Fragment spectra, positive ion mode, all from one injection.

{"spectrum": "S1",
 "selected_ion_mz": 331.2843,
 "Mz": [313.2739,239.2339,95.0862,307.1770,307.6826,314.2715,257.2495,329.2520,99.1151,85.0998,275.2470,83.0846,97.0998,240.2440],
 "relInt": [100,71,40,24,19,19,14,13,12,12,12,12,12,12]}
Ion formula C19H39O4+; adduct and structure open. Retention time: 8.2 min.

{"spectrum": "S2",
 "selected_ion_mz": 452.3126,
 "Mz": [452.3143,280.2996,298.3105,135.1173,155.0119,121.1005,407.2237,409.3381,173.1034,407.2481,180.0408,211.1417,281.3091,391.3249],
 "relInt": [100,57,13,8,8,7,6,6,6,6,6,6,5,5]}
Ion formula probably C22H47NO6P+. A better scan would help confirm this. Retention time: 8.2 min.
Peak assignments: 121.1005 C9H13+; 135.1173 C10H15+; 180.0408 C5H11NO4P+; 280.2996 C19H38N+; 298.3105 C19H40NO+; 452.3143 C22H47NO6P+ (precursor)

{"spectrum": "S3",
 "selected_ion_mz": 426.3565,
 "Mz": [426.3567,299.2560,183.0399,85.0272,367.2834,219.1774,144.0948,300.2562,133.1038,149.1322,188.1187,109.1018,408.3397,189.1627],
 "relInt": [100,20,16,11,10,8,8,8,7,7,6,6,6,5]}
Ion formula probably C25H48NO4+. Retention time: 8.2 min.

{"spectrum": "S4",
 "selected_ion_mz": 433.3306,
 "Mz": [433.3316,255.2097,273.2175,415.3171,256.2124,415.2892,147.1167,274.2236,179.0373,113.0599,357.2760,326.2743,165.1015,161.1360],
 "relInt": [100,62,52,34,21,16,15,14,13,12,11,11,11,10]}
Ion formula C27H45O4+; adduct and structure open. Retention time: 8.2 min.

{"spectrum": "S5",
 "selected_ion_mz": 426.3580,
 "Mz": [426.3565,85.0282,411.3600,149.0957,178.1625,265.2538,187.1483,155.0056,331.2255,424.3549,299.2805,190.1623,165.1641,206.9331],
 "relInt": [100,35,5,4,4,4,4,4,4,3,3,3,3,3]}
Ion formula probably C25H48NO4+. Retention time: 8.2 min.
Peak assignments: 85.0282 C4H5O2+; 149.0957 C10H13O+; 165.1641 C12H21+; 187.1483 C14H19+; 426.3565 C25H48NO4+ (precursor)

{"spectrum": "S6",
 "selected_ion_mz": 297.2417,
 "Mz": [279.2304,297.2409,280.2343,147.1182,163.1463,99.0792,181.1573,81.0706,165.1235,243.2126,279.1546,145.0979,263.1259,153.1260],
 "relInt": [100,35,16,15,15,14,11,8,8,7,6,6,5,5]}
Ion formula C18H33O3+; adduct and structure open. A better scan would help confirm this. Retention time: 8.2 min.
Peak assignments: 81.0706 C6H9+; 181.1573 C12H21O+; 279.2304 C18H31O2+ loss of H2O; 297.2409 C18H33O3+ (precursor)

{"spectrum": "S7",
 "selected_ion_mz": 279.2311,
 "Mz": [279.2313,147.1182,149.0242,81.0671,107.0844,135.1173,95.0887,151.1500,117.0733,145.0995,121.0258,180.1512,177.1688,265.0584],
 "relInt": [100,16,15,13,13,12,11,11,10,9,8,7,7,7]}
Ion formula C18H31O2+; adduct and structure open. Retention time: 8.2 min.

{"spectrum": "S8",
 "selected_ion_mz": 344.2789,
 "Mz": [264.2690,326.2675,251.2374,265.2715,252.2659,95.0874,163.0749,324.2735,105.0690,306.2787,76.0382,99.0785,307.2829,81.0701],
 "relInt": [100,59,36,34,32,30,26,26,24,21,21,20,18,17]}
Ion formula C19H38NO4+; adduct and structure open. Retention time: 8.3 min.

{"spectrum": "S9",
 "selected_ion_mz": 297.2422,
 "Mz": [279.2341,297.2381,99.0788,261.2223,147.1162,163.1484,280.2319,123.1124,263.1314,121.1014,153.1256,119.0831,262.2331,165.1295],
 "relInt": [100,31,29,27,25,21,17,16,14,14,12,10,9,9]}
Ion formula C18H33O3+; adduct and structure open. Retention time: 8.3 min.

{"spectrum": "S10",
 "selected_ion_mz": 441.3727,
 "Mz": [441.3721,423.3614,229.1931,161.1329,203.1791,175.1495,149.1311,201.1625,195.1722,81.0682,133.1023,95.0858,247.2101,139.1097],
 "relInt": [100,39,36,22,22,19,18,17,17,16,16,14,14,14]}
Ion formula C30H49O2+; adduct and structure open. Retention time: 8.3 min.

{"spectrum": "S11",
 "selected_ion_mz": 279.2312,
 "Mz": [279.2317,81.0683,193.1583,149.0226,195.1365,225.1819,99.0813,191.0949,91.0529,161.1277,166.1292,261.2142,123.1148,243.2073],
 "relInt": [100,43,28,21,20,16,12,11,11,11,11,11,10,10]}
Ion formula C18H31O2+; adduct and structure open. Retention time: 8.3 min.

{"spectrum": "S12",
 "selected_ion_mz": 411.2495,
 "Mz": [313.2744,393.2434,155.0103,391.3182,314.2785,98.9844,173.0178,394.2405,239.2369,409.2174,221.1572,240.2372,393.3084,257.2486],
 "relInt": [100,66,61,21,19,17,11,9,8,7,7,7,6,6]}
Ion formula probably C19H40O7P+. A better scan would help confirm this. Retention time: 8.3 min.

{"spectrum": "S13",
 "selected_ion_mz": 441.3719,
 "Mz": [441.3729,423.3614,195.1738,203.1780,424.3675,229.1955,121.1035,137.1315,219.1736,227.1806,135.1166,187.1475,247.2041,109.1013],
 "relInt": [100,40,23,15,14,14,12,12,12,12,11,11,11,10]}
Ion formula C30H49O2+; adduct and structure open. A better scan would help confirm this. Retention time: 8.3 min.
Peak assignments: 109.1013 C8H13+; 135.1166 C10H15+; 137.1315 C10H17+; 187.1475 C14H19+; 195.1738 C13H23O+; 203.1780 C15H23+; 219.1736 C15H23O+; 229.1955 C17H25+; 247.2041 C17H27O+; 423.3614 C30H47O+ loss of H2O; 441.3729 C30H49O2+ (precursor)

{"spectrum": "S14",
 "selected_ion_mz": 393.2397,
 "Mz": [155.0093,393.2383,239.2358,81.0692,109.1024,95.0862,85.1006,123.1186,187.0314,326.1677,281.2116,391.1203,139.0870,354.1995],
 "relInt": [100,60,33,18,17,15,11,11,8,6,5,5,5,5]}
Ion formula probably C19H38O6P+. A better scan would help confirm this. Retention time: 8.3 min.
Peak assignments: 81.0692 C6H9+; 85.1006 C6H13+; 95.0862 C7H11+; 155.0093 C3H8O5P+; 239.2358 C16H31O+; 281.2116 C17H29O3+; 393.2383 C19H38O6P+ (precursor)

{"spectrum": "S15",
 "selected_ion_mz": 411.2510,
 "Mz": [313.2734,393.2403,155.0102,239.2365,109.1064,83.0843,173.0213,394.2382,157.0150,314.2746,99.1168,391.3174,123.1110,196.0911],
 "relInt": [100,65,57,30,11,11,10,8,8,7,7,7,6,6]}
Likely the lipid LPA 16:0 (C19H39O7P, [M+H]+). Retention time: 8.3 min.
Peak assignments: 99.1168 C7H15+; 155.0102 C3H8O5P+; 173.0213 C3H10O6P+; 239.2365 C16H31O+; 313.2734 C19H37O3+ loss of H3PO4; 393.2403 C19H38O6P+ loss of H2O

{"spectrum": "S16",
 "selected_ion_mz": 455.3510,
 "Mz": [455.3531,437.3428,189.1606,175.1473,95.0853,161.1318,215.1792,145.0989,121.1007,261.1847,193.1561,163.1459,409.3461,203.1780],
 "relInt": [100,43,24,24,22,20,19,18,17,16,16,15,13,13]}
Ion formula C30H47O3+; adduct and structure open. Retention time: 8.3 min.

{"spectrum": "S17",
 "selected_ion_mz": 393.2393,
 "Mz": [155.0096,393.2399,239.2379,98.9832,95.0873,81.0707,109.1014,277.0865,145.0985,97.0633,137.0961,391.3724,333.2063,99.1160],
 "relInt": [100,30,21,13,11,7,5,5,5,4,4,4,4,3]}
Ion formula probably C19H38O6P+. A better scan would help confirm this. Retention time: 8.3 min.
Peak assignments: 98.9832 H4O4P+; 109.1014 C8H13+; 137.0961 C9H13O+; 155.0096 C3H8O5P+; 393.2399 C19H38O6P+ (precursor)

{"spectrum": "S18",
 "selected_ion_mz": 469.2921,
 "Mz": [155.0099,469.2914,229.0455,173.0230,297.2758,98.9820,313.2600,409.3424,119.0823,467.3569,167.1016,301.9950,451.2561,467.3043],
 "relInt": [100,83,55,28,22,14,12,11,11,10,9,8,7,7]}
Ion formula C22H46O8P+; adduct and structure open. A better scan would help confirm this. Retention time: 8.3 min.

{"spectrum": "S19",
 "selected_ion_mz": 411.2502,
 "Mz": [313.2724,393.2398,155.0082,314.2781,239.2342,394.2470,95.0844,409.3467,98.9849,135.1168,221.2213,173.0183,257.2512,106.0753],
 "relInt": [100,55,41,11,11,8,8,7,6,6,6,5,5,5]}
Likely the lipid LPA 16:0 (C19H39O7P, [M+H]+). A better scan would help confirm this. Retention time: 8.3 min.
Peak assignments: 95.0844 C7H11+; 98.9849 H4O4P+; 135.1168 C10H15+; 313.2724 C19H37O3+ loss of H3PO4; 393.2398 C19H38O6P+ loss of H2O

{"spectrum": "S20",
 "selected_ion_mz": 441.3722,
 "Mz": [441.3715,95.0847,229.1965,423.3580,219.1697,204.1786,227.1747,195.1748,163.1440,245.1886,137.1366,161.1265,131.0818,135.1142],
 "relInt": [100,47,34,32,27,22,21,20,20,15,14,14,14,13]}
Ion formula C30H49O2+; adduct and structure open. Retention time: 8.3 min.

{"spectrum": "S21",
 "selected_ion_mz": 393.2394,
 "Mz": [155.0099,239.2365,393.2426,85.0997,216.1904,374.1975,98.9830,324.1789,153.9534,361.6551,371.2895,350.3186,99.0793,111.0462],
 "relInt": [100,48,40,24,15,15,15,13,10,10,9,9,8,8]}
Ion formula probably C19H38O6P+. Retention time: 8.3 min.
Peak assignments: 98.9830 H4O4P+; 99.0793 C6H11O+; 155.0099 C3H8O5P+; 239.2365 C16H31O+; 393.2426 C19H38O6P+ (precursor)
Chance of each structure for C19H37O6P [M+H]+: 30% CPA(16:0/0:0), CCCCCCCCCCCCCCCC(=O)OCC1COP(=O)(O)O1; 70% other

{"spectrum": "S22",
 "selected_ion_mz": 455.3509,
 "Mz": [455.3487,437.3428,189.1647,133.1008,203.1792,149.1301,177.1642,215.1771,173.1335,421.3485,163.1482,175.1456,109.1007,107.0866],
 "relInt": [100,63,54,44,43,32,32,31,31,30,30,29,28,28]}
Likely formula C30H46O3 ([M+H]+, ion C30H47O3+). Retention time: 8.3 min.

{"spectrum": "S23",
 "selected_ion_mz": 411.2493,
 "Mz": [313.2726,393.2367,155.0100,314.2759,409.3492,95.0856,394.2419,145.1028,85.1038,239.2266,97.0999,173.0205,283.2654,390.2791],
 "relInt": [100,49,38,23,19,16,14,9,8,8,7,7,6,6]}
A weak lead: LPA 16:0, C19H39O7P, [M+H]+. Retention time: 8.3 min.
Peak assignments: 95.0856 C7H11+; 155.0100 C3H8O5P+; 173.0205 C3H10O6P+; 313.2726 C19H37O3+ loss of H3PO4

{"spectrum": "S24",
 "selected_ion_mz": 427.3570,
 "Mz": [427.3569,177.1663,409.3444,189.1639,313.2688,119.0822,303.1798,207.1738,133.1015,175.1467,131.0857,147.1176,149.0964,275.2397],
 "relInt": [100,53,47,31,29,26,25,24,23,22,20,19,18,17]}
Ion formula probably C29H47O2+. Retention time: 8.3 min.

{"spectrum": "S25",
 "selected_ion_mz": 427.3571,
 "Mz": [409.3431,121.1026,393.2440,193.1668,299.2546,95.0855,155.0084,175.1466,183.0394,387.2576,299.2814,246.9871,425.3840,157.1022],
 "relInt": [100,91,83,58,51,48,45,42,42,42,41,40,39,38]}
Fragments with one fitting formula: 95.0855 C7H11+. Retention time: 8.4 min.

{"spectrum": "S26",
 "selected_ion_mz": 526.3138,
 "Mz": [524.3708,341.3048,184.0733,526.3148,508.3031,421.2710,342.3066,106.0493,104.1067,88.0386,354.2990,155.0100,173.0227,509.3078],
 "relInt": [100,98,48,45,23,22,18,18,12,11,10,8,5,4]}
Ion formula C24H49NO9P+; adduct and structure open. Likely class: Glycerophospholipids. Retention time: 8.4 min.
Peak assignments: 88.0386 C3H6NO2+; 104.1067 C5H14NO+; 106.0493 C3H8NO3+; 155.0100 C3H8O5P+; 184.0733 C5H15NO4P+; 341.3048 C21H41O3+; 354.2990 C21H40NO3+; 421.2710 C21H42O6P+; 508.3031 C24H47NO8P+ loss of H2O; 526.3148 C24H49NO9P+ (precursor)

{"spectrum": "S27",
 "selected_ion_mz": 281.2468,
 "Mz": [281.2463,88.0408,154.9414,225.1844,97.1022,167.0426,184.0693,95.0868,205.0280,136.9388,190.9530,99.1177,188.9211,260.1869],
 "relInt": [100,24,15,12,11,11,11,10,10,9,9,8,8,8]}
Ion formula probably C18H33O2+. Retention time: 8.4 min.

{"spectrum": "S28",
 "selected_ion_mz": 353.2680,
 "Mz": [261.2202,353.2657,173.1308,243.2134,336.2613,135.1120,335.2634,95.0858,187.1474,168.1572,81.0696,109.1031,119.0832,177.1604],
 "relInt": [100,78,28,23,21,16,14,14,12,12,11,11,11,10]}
Fragments with one fitting formula: 135.1120 C5H15N2O2+, 95.0858 C7H11+, 81.0696 C6H9+. Candidate ion formulas, none certain: C21H37O4+ (30% of fragment height). Retention time: 8.4 min.

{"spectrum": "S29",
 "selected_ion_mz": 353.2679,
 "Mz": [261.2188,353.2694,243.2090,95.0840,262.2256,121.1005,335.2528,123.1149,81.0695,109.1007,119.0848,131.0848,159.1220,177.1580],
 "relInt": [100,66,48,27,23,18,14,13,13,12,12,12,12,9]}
Ion formula C21H37O4+; adduct and structure open. A better scan would help confirm this. Retention time: 8.4 min.

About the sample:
Sample origin: Mus musculus
Mass spectrometer: maXis
Title: CalTech murine model autism study
Tags: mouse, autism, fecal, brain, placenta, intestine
